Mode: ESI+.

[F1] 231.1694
strong (>30%): 86.0976 [C5H12N+]
medium (5-30%): 69.0710 [C5H9+] 72.9375 91.0551 [C7H7+] 143.0749 160.1295 160.1382
weak (<5%): 55.9364 77.0372 79.0525 81.0748 143.9549 157.1314
ID: Ion C11H23N2O3+, likely [M+H]+ of C11H22N2O3; structure open. Class: Carboxylic acids and derivatives. Estimated probability 0.71. Eluted at 10.5 min.

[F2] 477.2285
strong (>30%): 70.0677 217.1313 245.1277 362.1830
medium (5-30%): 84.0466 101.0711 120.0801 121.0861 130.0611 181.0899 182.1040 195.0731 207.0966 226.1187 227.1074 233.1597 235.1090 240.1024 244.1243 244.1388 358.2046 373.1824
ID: Small ions: 121.0861 C5H13O3+, 101.0711 C4H9N2O+. No formula scored well. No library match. Eluted at 10.6 min.

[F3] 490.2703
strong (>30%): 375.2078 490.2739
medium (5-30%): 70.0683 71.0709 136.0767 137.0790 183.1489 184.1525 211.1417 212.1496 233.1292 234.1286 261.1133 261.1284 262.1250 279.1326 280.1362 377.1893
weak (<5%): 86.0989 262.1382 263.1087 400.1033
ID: Ion formula probably C25H37N4O6+. The selected precursor is its M+1 isotope peak. Estimated probability 0.67. Eluted at 10.6 min.

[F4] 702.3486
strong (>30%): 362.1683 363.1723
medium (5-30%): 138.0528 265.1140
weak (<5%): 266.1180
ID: Formula candidates: C37H52NO12+ (100% of fragment height). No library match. Eluted at 10.6 min.

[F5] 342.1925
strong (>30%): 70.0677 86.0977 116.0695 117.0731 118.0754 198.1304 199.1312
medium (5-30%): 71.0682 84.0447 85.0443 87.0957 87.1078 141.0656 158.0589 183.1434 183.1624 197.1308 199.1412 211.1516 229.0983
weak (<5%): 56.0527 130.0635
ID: Ion formula probably C16H26N3O5+. The selected precursor is its M+2 isotope peak. Eluted at 10.6 min.

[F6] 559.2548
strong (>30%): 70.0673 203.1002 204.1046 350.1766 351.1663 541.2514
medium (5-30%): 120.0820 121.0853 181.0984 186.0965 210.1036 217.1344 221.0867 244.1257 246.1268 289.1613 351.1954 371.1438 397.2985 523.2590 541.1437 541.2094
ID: Ion formula probably C27H36N5O8+. The selected precursor is its M+1 isotope peak. Estimated probability 0.60. Eluted at 10.6 min.

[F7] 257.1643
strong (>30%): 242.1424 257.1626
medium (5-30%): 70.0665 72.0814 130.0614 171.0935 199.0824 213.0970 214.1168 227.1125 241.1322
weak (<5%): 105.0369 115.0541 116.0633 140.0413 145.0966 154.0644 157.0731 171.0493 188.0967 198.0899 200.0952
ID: Small ions: 115.0541 C9H7+, 72.0814 C4H10N+. No formula scored well. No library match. Eluted at 10.6 min.

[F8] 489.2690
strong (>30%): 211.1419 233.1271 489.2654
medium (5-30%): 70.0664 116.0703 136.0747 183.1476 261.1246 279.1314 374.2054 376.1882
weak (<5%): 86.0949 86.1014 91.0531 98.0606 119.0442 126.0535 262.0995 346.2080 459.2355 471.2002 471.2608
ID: Small ions: 116.0703 C5H10NO2+, 98.0606 C5H8NO+. No formula scored well. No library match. Eluted at 10.6 min.

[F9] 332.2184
strong (>30%): 86.0973 [C5H12N+] 173.1282 [C8H17N2O2+] 201.1217 219.1337 [C9H19N2O4+]
medium (5-30%): 60.0468 69.0722 132.1023 [C6H14NO2+]
weak (<5%): 125.1051 128.1059 128.1143 183.1118 [C9H15N2O2+] 314.2190
ID: [M+H]+ of C15H29N3O5; a weak lead is Leu-Ser-Ile, CCC(C)C(NC(=O)C(CO)NC(=O)C(N)CC(C)C)C(=O)O or something close to it. Estimated probability 0.51. Eluted at 10.5 min.
Chance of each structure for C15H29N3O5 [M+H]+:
Ile-Ser-Ile, CCC(C)C(N)C(=O)NC(CO)C(=O)NC(C(=O)O)C(C)CC, p=0.11
Leu-Ser-Leu, CC(C)CC(N)C(=O)NC(CO)C(=O)NC(CC(C)C)C(=O)O, p=0.06
Ile-Ser-Leu, CCC(C)C(N)C(=O)NC(CO)C(=O)NC(CC(C)C)C(=O)O, p=0.04
Leu-Ser-Ile, CCC(C)C(NC(=O)C(CO)NC(=O)C(N)CC(C)C)C(=O)O, p=0.04
none of these, p=0.75

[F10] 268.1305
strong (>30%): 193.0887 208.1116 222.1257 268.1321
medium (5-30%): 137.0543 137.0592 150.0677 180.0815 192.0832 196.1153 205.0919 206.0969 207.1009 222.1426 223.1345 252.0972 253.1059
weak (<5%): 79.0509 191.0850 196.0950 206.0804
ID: Losses from the precursor: CH2O2 to 222.1257, C2H4O2 to 208.1116. No formula scored well. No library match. Eluted at 10.7 min.

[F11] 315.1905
strong (>30%): 72.0820 [C4H10N+] 99.0451 [C5H7O2+] 170.1154 198.1058
medium (5-30%): 55.0573 70.0685 71.0512 118.0864 [C5H12NO2+] 128.0596 144.0904 152.1043 175.1136 181.0813 [C5H13N2O5+] 217.1352 [C13H17N2O+ (loss of C2H10O4)] 239.0073
weak (<5%): 136.0079 140.0843 153.0686
ID: Ion C15H27N2O5+, likely [M+H]+ of C15H26N2O5; structure open. Class: Carboxylic acids and derivatives. Estimated probability 0.84. Eluted at 10.6 min.
Chance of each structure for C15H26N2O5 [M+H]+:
CC(=O)CCC(=O)NC(C(=O)NC(C(=O)O)C(C)C)C(C)C (in silico), p=0.17
none of these, p=0.83

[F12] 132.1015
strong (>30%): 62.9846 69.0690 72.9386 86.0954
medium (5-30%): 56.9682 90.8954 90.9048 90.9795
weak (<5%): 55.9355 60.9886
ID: [M+H]+ of C6H13NO2; a weak lead is Isoleucine, CCC(C)C(N)C(=O)O or something close to it. Some main peaks are unassigned, so the spectrum may be mixed. Eluted at 10.6 min.

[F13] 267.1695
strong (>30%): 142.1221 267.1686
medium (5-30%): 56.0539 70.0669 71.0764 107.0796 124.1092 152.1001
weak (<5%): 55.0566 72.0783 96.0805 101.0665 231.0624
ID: Formula candidates: C14H23N2O3+ (31% of fragment height). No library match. Eluted at 10.5 min.

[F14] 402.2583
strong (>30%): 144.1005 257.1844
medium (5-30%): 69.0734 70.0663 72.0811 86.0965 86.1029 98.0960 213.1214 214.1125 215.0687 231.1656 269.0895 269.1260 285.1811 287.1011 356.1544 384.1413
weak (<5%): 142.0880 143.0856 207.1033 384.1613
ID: Small ions: 98.0960 C6H12N+, 86.0965 C5H12N+, 72.0811 C4H10N+, 70.0663 C4H8N+. No formula scored well. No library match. Eluted at 10.6 min.

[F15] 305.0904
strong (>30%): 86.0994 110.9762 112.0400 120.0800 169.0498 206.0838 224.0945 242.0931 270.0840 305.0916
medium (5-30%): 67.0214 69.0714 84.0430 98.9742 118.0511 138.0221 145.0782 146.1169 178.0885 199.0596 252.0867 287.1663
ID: Small ions: 112.0400 C5H6NO2+. No formula scored well. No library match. Eluted at 10.7 min.

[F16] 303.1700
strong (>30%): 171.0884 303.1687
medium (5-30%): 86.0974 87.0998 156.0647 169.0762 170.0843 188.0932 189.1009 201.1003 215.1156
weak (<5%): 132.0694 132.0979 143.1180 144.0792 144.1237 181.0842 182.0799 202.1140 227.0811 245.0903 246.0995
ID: Likely calcium adduct ion: CaC14H28N2ONa+. Estimated probability 0.53. Eluted at 10.6 min.

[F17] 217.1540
strong (>30%): 86.0972 [C5H12N+]
medium (5-30%): 69.0324 [C4H5O+] 83.0519 84.0445 [C4H6NO+] 91.0529 99.0464 128.0643 143.1159 155.0723 160.1248 160.1337 [C8H18NO2+ (loss of C2H3NO)]
weak (<5%): 128.9498 199.1132
ID: Ion formula probably C10H21N2O3+. The call may need more than this one scan. Estimated probability 0.82. Eluted at 10.6 min.

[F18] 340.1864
strong (>30%): 70.0670 84.0454 [C4H6NO+] 86.0973 [C5H12N+] 116.0713 [C5H10NO2+] 197.1279 [C10H17N2O2+]
medium (5-30%): 129.0649 [C5H9N2O2+] 141.0657 [C6H9N2O2+] 225.1238 [C11H17N2O3+]
weak (<5%): 152.1076
ID: [M+H]+ of C16H25N3O5; a weak lead is CCC(C)C(NC(=O)C1CCC(=O)N1)C(=O)N1CCCC1C(=O)O or something close to it. Estimated probability 0.52. Eluted at 10.6 min.
Chance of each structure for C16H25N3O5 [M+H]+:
CCC(C)C(NC(=O)C1CCC(=O)N1)C(=O)N1CCCC1C(=O)O, p=0.36
CC(C)CC(NC(=O)C1CCC(=O)N1)C(=O)N1CCCC1C(=O)O, p=0.11
none of these, p=0.53

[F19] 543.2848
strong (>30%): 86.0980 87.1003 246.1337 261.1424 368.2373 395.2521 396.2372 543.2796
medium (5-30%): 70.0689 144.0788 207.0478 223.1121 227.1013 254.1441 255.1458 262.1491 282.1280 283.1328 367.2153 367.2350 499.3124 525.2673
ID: Ion C24H40N5O9+, likely [M+H]+ of C24H39N5O9; structure open. The selected precursor is its M+1 isotope peak. Estimated probability 0.71. Eluted at 10.7 min.

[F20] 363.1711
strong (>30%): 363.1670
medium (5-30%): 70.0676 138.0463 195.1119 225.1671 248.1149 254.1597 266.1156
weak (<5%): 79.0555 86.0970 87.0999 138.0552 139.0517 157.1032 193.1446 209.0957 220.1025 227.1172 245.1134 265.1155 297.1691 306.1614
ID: Small ions: 86.0970 C5H12N+, 79.0555 C6H7+. Often a marker: 86.0970 (leucine or isoleucine immonium); isomers are possible. No formula scored well. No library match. Eluted at 10.6 min.

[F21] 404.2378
strong (>30%): 86.0974 [C5H12N+] 132.0666 [C5H10NO3+] 245.1483 [C11H21N2O4+] 245.1657 [C15H21N2O+]
medium (5-30%): 58.0677 86.0620 114.0586 205.0494 [C11H9O4+] 251.0847 273.1436 [C12H21N2O5+] 295.1259 404.2326
weak (<5%): 70.0634 72.0812 187.0959 [C9H15O4+] 199.1401 227.1389 360.1106 386.0380
ID: Ion formula probably C18H34N3O7+. Estimated probability 0.60. Eluted at 10.6 min.

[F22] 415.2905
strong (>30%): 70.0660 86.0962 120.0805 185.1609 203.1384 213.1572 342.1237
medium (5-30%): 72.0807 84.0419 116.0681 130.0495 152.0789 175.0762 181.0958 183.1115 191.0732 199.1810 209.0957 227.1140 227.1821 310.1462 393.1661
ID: Small ions: 130.0495 C5H8NO3+, 120.0805 C8H10N+, 86.0962 C5H12N+, 72.0807 C4H10N+, 70.0660 C4H8N+. Often a marker: 120.0805 (phenylalanine immonium), 86.0962 (leucine or isoleucine immonium), 70.0660 (proline immonium); isomers are possible. No formula scored well. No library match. Eluted at 10.5 min.

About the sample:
Source given for the study: vinegar
Mass spectrometer: Agilent 5977B,  TripleTOF5600
Run details: material: commercial vinegar
Data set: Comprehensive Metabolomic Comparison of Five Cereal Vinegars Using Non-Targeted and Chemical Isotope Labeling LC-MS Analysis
